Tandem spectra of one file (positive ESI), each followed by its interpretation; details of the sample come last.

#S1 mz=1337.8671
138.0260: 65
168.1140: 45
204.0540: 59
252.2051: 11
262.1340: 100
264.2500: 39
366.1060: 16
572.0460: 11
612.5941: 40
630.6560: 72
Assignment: Tentative composition C68H125N2O23+. A better scan would help confirm this. Observed at 1757 s.

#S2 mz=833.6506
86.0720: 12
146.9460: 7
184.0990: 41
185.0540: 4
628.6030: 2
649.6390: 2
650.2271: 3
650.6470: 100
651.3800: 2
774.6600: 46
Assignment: Likely formula C47H91N2O6P ([M+Na]+, ion C47H91N2NaO6P+). A better scan would help confirm this. Observed at 1754 s.

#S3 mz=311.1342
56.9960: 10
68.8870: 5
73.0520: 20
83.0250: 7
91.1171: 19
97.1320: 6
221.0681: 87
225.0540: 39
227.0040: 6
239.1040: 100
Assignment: Likely siloxane background ion. A better scan would help confirm this. Observed at 1756 s.

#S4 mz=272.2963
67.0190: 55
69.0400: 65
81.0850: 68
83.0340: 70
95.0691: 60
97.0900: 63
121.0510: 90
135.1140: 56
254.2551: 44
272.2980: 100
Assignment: No confident match or formula. Observed at 1754 s.

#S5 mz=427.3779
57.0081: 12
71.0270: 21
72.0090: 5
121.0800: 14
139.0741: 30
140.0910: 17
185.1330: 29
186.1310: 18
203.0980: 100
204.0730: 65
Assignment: Tentative composition C26H51O4+. A better scan would help confirm this. Some main peaks are unassigned, so the spectrum may be mixed. Observed at 1757 s.

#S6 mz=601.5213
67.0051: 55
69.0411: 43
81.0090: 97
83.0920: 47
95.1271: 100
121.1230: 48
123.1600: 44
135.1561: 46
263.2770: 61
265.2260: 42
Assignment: Not annotated. Observed at 1755 s.

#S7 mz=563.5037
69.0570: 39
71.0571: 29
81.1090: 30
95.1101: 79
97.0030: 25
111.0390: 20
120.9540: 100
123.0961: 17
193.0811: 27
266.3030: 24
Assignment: No confident match or formula. Observed at 1755 s.

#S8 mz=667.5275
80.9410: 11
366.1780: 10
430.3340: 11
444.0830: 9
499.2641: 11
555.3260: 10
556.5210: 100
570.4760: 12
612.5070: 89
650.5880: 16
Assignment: Tentative composition C41H72NaO5+. Observed at 1756 s.
Peak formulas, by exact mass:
  556.5210 C38H68O2+•
  612.5070 C38H69NaO4+•

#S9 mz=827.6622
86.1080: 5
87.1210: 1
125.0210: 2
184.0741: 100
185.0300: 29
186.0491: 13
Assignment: Tentative composition C47H92N2O7P+. Observed at 1757 s.

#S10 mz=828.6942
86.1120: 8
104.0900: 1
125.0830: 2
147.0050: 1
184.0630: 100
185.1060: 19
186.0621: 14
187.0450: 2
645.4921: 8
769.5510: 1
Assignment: Probably SM 42:3;O2, C47H91N2O6P, as [M+NH4]+. Another ion of the same compound would help confirm this. Observed at 1756 s.
Peak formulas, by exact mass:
  185.1060 C12H13N2+

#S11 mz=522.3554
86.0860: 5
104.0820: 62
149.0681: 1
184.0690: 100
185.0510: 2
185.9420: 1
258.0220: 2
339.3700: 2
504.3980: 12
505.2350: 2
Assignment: Tentative composition C26H53NO7P+. Observed at 1757 s.

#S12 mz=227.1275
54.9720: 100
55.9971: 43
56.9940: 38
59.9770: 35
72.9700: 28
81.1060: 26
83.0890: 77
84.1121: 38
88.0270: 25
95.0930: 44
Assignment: Ion formula C12H19O4+; adduct and structure open. A better scan would help confirm this. Some main peaks are unassigned, so the spectrum may be mixed. Observed at 1757 s.

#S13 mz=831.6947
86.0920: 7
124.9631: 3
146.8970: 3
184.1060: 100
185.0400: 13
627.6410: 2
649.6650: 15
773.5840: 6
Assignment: Tentative composition C47H96N2O7P+. Some main peaks are unassigned, so the spectrum may be mixed. Observed at 1758 s.

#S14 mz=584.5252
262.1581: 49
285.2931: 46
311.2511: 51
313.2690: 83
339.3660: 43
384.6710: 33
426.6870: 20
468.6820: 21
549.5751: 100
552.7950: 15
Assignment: Tentative composition C35H70NO5+. Some main peaks are unassigned, so the spectrum may be mixed. Observed at 1753 s.

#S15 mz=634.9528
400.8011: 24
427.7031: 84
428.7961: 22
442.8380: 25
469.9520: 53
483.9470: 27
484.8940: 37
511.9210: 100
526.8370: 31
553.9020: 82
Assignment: Likely inorganic or metal-containing ion. Observed at 1758 s.

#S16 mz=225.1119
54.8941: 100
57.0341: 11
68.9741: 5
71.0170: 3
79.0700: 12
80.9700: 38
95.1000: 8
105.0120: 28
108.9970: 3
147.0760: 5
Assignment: Ion formula C12H17O4+; adduct and structure open. A better scan would help confirm this. Some main peaks are unassigned, so the spectrum may be mixed. Observed at 1759 s.

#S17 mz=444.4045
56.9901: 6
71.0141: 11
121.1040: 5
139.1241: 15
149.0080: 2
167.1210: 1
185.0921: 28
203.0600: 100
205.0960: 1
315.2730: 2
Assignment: Tentative composition C26H54NO4+. A better scan would help confirm this. Some main peaks are unassigned, so the spectrum may be mixed. Observed at 1759 s.

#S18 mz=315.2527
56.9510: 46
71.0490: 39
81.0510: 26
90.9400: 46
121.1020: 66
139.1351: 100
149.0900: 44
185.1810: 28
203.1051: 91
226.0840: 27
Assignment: Tentative composition C18H35O4+. Some main peaks are unassigned, so the spectrum may be mixed. Observed at 1755 s.

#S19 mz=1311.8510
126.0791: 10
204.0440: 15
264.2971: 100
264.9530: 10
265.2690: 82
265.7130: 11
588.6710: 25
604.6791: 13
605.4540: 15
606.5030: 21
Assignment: Ion formula C66H123N2O23+; adduct and structure open. A better scan would help confirm this. Some main peaks are unassigned, so the spectrum may be mixed. Observed at 1755 s.

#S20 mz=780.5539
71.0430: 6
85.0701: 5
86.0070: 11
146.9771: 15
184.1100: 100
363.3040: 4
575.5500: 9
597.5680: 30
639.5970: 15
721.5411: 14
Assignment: Probably PC 34:2, C42H80NO8P, as [M+Na]+. Another ion of the same compound would help confirm this. Observed at 1754 s.
Peak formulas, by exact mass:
  721.5411 C42H76NO6P+•

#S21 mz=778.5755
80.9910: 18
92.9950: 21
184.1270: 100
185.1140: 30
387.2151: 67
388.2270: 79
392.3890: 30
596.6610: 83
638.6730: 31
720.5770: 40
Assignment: Tentative composition C45H81NO7P+. A better scan would help confirm this. Some main peaks are unassigned, so the spectrum may be mixed. Observed at 1758 s.

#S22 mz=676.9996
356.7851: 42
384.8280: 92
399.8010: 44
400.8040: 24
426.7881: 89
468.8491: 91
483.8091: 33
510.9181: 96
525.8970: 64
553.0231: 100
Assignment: Likely inorganic or metal-containing ion. Observed at 1758 s.

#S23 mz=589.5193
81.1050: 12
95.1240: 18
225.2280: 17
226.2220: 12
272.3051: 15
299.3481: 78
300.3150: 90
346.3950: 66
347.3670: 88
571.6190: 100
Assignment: Tentative composition C38H69O4+. Some main peaks are unassigned, so the spectrum may be mixed. Observed at 1757 s.

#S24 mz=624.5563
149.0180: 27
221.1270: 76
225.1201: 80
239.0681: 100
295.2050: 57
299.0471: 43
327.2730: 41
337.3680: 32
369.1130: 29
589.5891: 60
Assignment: Ion formula C38H74NO5+; adduct and structure open. A better scan would help confirm this. Observed at 1755 s.

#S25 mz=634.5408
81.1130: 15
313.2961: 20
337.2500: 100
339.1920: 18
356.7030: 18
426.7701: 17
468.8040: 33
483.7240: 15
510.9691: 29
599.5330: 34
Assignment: Tentative composition C39H72NO5+. Observed at 1758 s.

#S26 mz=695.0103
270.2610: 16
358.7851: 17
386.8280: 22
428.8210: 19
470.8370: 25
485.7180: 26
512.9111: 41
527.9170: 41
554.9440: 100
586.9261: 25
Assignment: Likely inorganic or metal-containing ion. Observed at 1758 s.

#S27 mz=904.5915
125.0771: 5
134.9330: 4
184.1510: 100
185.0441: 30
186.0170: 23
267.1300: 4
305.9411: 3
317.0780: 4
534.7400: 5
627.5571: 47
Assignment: Tentative composition C47H87NO13P+. Observed at 1756 s.

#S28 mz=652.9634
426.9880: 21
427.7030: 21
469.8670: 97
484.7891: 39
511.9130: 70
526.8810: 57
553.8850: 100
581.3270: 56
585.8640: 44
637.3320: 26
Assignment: Likely inorganic or metal-containing ion. Observed at 1754 s.

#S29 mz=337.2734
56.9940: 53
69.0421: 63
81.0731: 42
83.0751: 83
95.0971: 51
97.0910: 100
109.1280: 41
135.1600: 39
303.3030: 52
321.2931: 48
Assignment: Tentative composition C21H37O3+. Some main peaks are unassigned, so the spectrum may be mixed. Observed at 1757 s.

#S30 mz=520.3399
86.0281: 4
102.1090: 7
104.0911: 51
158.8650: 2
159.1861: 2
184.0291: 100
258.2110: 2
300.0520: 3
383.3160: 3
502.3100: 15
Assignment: Tentative composition C26H51NO7P+. A better scan would help confirm this. Observed at 1758 s.

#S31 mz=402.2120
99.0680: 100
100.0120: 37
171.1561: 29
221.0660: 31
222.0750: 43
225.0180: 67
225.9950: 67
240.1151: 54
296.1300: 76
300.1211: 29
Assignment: Tentative composition C19H32NO8+. Some main peaks are unassigned, so the spectrum may be mixed. Observed at 1755 s.

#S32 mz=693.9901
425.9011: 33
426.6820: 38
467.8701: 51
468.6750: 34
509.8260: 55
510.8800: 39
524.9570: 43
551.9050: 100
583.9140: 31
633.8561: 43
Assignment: Likely inorganic or metal-containing ion. Observed at 1754 s.

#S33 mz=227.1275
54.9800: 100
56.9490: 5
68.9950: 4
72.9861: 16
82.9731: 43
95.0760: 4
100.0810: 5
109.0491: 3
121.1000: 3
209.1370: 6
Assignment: Ion formula C12H19O4+; adduct and structure open. A better scan would help confirm this. Some main peaks are unassigned, so the spectrum may be mixed. Observed at 1755 s.

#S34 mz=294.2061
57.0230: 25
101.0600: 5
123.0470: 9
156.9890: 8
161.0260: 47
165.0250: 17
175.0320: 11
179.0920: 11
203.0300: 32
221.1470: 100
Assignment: Tentative composition C17H28NO3+. Some main peaks are unassigned, so the spectrum may be mixed. Observed at 1757 s.

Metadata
Organism: Homo sapiens
MS platform: Orbitrap Eclipse
Method: MS/MS in quadrupole linear ion trap
Material: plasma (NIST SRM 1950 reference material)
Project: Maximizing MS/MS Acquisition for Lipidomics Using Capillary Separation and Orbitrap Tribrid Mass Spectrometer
Keywords: lipidomics, nanoLC, tribrid instrument
MassIVE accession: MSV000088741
